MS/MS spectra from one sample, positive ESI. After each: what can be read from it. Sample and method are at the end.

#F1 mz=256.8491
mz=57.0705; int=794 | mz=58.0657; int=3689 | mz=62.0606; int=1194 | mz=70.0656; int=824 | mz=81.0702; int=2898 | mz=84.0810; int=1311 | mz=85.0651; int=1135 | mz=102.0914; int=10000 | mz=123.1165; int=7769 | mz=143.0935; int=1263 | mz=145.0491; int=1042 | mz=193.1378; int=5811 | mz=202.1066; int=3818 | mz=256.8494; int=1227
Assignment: Unassigned. It comes off at 8.2 min. CE 30.

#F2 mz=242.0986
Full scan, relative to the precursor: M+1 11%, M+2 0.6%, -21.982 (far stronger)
mz=58.0657; int=77; ann=C3H8N+ | mz=84.0446; int=188; ann=C4H6NO+ | mz=86.0967; int=404; ann=C5H12N+ | mz=102.0913; int=115; ann=C5H12NO+ | mz=112.0368; int=652; ann=C3H7NNaO2+ | mz=123.1165; int=118 | mz=132.1013; int=192; ann=C6H14NO2+ | mz=153.0516; int=503; ann=C6H10NaO3+ | mz=171.0622; int=77; ann=C6H12NaO4+ | mz=171.1250; int=72 | mz=197.1278; int=167 | mz=202.1065; int=64; ann=C9H16NO4+ | mz=224.0882; int=595; ann=C9H15NNaO4+ | mz=242.0988; int=10000; ann=C9H17NNaO5+ (precursor)
Assignment: [M+Na]+ of C9H17NO5, probably pantothenic acid, CC(C)(CO)C(O)C(=O)NCCC(=O)O. Estimated probability 0.80. It comes off at 8.2 min. CE 30.
Candidates for C9H17NO5 [M+Na]+, with the chance of each: pantothenic acid, CC(C)(CO)C(O)C(=O)NCCC(=O)O: 0.80; not listed: 0.20

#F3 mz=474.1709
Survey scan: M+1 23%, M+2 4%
mz=259.1177; int=345 | mz=302.1233; int=396 | mz=327.1178; int=480; ann=C14H19N2O7+ | mz=345.1290; int=10000; ann=C15H17N6O4+ | mz=346.1317; int=1311 | mz=474.1710; int=1290; ann=C20H24N7O7+ (precursor)
Assignment: [M+H]+ of C20H23N7O7, probably Folinic acid, Nc1nc(=O)c2c([nH]1)NCC(CNc1ccc(C(=O)NC(CCC(=O)O)C(=O)O)cc1)N2C=O. Likely class: Carboxylic acids and derivatives. Estimated probability 0.73. It comes off at 8.2 min. CE 30.
Candidates for C20H23N7O7 [M+H]+, with the chance of each: Folinic acid, Nc1nc(=O)c2c([nH]1)NCC(CNc1ccc(C(=O)NC(CCC(=O)O)C(=O)O)cc1)N2C=O: 0.73; CN1C(=O)c2nc(N)nc(=O)n2CC1CNc1ccc(C(=O)NC(CCC(=O)O)C(=O)O)cc1: 0.05; 10-Formyltetrahydrofolate, Nc1nc2c(c(=O)[nH]1)NC(CN(C=O)c1ccc(C(=O)NC(CCC(=O)O)C(=O)O)cc1)CN2: 0.03; not listed: 0.19

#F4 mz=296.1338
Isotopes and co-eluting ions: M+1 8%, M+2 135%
mz=164.0925; int=10000; ann=C7H10N5+ | mz=165.0966; int=525 | mz=296.1338; int=3550; ann=C12H18N5O4+ (precursor)
Assignment: [M+H]+ of C12H17N5O4; a weak lead is n6-ethyladenosine, CCNc1ncnc2c1ncn2C1OC(CO)C(O)C1O or something close to it. Estimated probability 0.60. It comes off at 8.2 min. CE 30.
Candidates for C12H17N5O4 [M+H]+, with the chance of each: N6,N6-Dimethyladenosine, CN(C)c1ncnc2c1ncn2C1OC(CO)C(O)C1O: 0.16; n6-ethyladenosine, CCNc1ncnc2c1ncn2C1OC(CO)C(O)C1O: 0.05; not listed: 0.79

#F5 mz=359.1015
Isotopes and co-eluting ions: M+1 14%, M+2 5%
mz=88.0218; int=911; ann=C3H6NS+ | mz=99.0554; int=370 | mz=102.0914; int=301 | mz=132.0473; int=760; ann=C5H10NOS+ | mz=142.0857; int=464; ann=C7H12NO2+ | mz=159.0580; int=867; ann=C6H11N2OS+ | mz=175.0528; int=316 | mz=184.0961; int=664; ann=C9H14NO3+ | mz=243.1149; int=597 | mz=261.1256; int=10000; ann=C11H21N2O3S+ | mz=262.1286; int=1100 | mz=359.1016; int=442; ann=C11H24N2O7PS+ (precursor)
Assignment: [M+H]+ of C11H23N2O7PS, probably Phosphopantetheine, CC(C)(COP(=O)(O)O)C(O)C(=O)NCCC(=O)NCCS. Estimated probability 0.79. It comes off at 8.2 min. CE 30.
Candidates for C11H23N2O7PS [M+H]+, with the chance of each: Phosphopantetheine, CC(C)(COP(=O)(O)O)C(O)C(=O)NCCC(=O)NCCS: 0.79; not listed: 0.21

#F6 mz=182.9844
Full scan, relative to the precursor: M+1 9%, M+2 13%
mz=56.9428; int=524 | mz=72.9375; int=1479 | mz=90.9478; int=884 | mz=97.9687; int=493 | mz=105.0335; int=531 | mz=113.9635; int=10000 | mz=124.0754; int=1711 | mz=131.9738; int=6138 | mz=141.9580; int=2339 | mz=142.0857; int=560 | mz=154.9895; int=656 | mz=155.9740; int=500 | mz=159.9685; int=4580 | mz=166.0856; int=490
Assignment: Reads as inorganic or metal-containing ion. Estimated probability 0.80. It comes off at 8.2 min. CE 30.

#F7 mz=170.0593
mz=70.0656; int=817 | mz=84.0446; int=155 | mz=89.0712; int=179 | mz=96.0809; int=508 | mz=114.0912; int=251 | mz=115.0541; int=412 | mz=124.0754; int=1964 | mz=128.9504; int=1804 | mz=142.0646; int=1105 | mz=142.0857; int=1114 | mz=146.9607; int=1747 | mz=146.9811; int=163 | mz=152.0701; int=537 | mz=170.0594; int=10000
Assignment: Ion formula C11H8NO+; adduct and structure open. A better scan would help confirm this. The spectrum may be mixed. It comes off at 8.3 min. CE 30.

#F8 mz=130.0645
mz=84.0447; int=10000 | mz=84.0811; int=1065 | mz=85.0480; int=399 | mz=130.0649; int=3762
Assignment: Tentative composition C9H8N+. May be an in-source fragment. Some main peaks are unassigned, so the spectrum may be mixed. The spectrum may be mixed. It comes off at 8.3 min. CE 30.

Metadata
Source: Homo sapiens
Sample: method: positive mode, HSS T3 reversed phase; material: colorectal cancer cells; strain: RKO; treatment: nicotinamide 10 mM for 6 h, then pyruvate deprivation; time: 72 h pyruvate deprivation; chromatography: Reversed phase; ACQUITY UPLC HSS T3 (100 x 2.1mm,1.8um)
Dataset: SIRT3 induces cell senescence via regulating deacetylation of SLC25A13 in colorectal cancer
